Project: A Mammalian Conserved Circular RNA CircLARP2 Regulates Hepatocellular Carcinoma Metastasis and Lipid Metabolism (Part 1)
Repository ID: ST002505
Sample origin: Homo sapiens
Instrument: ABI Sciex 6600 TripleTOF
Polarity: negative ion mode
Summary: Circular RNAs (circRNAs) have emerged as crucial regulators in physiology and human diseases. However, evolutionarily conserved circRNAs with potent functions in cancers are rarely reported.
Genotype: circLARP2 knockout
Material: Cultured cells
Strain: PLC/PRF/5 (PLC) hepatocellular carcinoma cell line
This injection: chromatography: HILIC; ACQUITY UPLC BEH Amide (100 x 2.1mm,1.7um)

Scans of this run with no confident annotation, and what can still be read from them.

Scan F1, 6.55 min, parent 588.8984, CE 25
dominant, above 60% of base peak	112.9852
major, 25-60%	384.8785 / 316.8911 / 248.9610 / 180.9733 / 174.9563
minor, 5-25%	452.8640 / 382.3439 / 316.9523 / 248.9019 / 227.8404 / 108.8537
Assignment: Reads as inorganic or metal-containing ion.

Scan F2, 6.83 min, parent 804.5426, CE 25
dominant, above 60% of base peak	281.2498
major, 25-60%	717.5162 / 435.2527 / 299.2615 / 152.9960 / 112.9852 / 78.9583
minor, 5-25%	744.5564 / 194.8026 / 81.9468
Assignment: Fragments: 435.2527 C21H40O7P-, 281.2498 C18H33O2-. [M-H]- of PS 36:1;O, C42H80NO11P.

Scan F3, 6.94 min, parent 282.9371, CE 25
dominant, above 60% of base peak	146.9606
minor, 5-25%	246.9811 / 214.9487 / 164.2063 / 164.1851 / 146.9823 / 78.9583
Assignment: Reads as inorganic or metal-containing ion.

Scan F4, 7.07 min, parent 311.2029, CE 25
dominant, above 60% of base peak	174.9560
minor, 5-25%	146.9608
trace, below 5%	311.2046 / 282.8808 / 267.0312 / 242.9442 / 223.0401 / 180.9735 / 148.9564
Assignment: Best ion formula, uncertain: C21H27O2-. Much of the strong signal is not assigned to this ion. The spectrum may be mixed.

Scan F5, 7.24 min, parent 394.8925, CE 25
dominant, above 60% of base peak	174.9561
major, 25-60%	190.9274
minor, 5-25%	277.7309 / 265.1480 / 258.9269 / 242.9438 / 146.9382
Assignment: Reads as inorganic or metal-containing ion.

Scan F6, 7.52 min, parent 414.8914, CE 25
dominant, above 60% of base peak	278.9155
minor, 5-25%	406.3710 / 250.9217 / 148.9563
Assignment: Reads as inorganic or metal-containing ion.

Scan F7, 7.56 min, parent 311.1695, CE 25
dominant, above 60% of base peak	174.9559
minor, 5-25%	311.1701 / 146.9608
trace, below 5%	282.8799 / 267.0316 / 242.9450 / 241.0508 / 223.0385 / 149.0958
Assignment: Best ion formula, uncertain: C17H27O3S-. This spectrum alone may not be enough to confirm it. Much of the strong signal is not assigned to this ion. The spectrum may be mixed.

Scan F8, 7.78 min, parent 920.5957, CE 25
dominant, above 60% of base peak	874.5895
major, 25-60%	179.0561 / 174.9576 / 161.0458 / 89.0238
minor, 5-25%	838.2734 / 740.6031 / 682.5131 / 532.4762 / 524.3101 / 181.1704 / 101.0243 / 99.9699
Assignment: Mass differences fit CH2O2 to 874.5895. No confident formula. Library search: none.

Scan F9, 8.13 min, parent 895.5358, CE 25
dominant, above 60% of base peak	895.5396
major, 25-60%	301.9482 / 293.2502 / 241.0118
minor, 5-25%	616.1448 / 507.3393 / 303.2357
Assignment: [M-H]- of PI 39:6, C48H81O13P. A better scan would help confirm this.

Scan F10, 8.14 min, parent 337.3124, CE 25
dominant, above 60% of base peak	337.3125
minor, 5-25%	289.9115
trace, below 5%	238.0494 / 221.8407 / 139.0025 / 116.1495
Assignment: Best ion formula, uncertain: C22H41O2-. May be an in-source fragment.

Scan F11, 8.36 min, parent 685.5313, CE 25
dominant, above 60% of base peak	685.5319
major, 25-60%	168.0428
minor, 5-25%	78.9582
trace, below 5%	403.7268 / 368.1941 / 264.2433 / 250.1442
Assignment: Best ion formula, uncertain: C38H74N2O6P-.

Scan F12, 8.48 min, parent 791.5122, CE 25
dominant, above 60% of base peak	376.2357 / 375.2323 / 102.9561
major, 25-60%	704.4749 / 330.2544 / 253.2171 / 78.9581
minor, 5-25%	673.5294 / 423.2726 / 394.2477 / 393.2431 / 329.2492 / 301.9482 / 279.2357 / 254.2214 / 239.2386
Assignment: Best ion formula, uncertain: C44H73NO9P-. What was isolated is the M+1 isotope of that ion.

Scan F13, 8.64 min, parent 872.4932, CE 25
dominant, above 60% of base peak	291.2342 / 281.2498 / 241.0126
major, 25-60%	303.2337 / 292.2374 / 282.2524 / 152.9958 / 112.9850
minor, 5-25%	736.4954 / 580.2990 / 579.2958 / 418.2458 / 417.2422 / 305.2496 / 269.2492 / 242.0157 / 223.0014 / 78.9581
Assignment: Best ion formula, uncertain: C42H74F3NO12P-. Likely class: Glycerophospholipids. This ion alone may not settle the call. The spectrum may be mixed.

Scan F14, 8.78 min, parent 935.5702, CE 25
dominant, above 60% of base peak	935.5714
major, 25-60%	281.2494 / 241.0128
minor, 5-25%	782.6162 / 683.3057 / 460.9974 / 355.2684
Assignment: Assigned ions: 281.2494 C18H33O2-, 241.0128 C6H10O8P-. Best ion formula, uncertain: C51H84O13P-.

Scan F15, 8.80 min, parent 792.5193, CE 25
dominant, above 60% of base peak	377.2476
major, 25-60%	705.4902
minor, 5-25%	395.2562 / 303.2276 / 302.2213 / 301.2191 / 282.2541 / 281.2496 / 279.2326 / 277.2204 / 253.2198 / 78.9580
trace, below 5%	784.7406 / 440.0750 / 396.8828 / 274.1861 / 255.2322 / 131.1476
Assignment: No confident formula. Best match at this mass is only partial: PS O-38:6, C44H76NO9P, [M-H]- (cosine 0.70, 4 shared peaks).

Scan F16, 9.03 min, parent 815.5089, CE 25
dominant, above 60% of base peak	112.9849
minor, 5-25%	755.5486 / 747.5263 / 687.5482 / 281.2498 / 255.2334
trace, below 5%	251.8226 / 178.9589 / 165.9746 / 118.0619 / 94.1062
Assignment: Best ion formula, uncertain: C41H77NaO12P-. This ion alone may not settle the call. The spectrum may be mixed.

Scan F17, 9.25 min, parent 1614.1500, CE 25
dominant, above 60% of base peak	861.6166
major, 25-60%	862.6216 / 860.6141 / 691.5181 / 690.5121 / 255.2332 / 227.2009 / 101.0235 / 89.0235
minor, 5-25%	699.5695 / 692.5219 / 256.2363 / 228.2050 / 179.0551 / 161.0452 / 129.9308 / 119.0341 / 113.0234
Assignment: Best ion formula, uncertain: C92H163N2O16P2-. This ion alone may not settle the call. Much of the strong signal is not assigned to this ion.

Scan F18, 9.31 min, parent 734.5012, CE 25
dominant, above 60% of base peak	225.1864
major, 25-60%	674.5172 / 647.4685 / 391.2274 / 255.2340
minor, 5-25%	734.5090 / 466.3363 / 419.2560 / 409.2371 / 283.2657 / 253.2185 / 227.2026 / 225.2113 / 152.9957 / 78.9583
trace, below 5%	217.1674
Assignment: Assigned ions: 647.4685 C35H68O8P-, 391.2274 C19H36O6P-, 255.2340 C16H31O2-, 225.1864 C14H25O2-. Best ion formula, uncertain: C38H73NO10P-. The spectrum may be mixed.

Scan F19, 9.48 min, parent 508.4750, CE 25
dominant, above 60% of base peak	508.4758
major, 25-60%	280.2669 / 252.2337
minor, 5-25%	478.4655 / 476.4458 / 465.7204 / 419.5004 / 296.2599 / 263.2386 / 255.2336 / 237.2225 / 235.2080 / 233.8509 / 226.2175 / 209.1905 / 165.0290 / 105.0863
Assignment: Fragment formulas: 478.4655 C31H60NO2-, 252.2337 C16H30NO-, 237.2225 C16H29O-. The ion is C32H62NO3-. Likely class: Sphingolipids.

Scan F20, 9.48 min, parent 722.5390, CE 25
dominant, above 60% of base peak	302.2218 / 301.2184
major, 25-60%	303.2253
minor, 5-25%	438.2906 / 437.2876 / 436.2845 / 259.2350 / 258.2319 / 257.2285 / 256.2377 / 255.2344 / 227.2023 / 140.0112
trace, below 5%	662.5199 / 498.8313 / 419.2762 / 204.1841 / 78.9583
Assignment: Best ion formula, uncertain: C38H77NO9P-. A better scan would help confirm this. The spectrum may be mixed.

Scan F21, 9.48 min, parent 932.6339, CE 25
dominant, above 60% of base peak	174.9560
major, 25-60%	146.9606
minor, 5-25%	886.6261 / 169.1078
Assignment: Mass differences fit CH2O2 to 886.6261. Best ion formula, uncertain: C49H90NO15-. A better scan would help confirm this. Much of the strong signal is not assigned to this ion.

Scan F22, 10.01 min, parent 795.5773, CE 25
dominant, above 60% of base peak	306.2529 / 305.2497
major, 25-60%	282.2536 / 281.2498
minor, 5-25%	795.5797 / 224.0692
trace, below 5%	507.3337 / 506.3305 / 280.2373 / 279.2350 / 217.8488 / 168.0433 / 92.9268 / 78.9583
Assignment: Tentatively CCCCCC=CCC=CCC=CCCCCC(=O)OCC(COP(=O)(O)OCCN(C)C)OC(=O)CCCCCCCCCCCC=CCCCCCC or a related isomer (C45H82NO8P, [M-H]-). What was isolated is the M+1 isotope of that ion.

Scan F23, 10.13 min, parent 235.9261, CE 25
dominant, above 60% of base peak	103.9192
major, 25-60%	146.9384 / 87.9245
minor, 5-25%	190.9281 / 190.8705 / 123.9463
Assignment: Reads as inorganic or metal-containing ion.

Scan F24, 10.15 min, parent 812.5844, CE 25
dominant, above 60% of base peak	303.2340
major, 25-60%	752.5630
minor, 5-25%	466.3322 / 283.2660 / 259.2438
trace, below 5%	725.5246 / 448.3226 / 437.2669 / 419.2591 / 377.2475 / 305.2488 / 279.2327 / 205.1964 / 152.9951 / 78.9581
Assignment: Mass differences fit C2H4O2 to 752.5630. Assigned ions: 752.5630 C43H79NO7P-, 466.3322 C23H49NO6P-, 303.2340 C20H31O2-. Tentatively the lipid PC O-36:4 (C44H82NO7P, [M+HCOO]-).

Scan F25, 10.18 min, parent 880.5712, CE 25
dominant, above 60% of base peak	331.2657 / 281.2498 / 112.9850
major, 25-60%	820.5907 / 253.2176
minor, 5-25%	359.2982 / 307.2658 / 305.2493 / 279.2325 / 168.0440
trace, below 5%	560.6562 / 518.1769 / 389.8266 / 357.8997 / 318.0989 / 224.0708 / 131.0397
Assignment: Best ion formula, uncertain: C46H84NNaO11P-. This ion alone may not settle the call. The spectrum may be mixed.
